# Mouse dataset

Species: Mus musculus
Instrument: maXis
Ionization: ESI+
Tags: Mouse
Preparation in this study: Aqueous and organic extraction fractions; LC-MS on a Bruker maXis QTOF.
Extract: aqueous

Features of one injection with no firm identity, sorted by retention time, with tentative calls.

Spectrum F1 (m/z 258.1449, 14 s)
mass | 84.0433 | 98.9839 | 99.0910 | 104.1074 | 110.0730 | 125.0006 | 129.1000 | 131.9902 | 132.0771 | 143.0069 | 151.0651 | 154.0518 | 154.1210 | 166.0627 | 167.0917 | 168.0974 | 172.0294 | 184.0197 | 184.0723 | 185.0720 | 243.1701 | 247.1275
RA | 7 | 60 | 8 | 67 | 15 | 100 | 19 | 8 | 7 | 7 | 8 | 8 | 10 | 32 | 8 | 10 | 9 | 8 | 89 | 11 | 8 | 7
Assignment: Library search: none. No formula scored well. Fragments with one fitting formula: 104.1074 C5H14NO+, 99.0910 C5H11N2+. Often a marker: 104.1074 (choline); isomers are possible.

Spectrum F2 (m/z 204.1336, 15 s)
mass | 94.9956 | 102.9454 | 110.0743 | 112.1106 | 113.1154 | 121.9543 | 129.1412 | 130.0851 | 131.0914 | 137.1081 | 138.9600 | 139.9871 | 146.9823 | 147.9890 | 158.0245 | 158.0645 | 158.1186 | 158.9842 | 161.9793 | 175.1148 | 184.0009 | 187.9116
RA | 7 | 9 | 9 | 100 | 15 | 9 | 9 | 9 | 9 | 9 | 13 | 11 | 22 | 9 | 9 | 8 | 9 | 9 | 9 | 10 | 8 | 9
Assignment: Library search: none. Formula candidates: C8H18N3O3+, score 0.11. Fragments with one fitting formula: 137.1081 C8H13N2+, 112.1106 C7H14N+.

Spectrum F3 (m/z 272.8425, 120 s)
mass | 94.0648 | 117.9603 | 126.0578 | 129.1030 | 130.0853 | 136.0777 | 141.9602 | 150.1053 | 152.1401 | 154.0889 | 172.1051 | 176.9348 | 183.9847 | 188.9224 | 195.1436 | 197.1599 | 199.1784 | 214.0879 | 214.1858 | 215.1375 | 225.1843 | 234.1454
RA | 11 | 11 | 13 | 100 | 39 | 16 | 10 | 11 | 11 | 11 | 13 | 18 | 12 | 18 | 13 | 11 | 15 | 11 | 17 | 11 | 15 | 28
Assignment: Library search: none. No formula scored well.
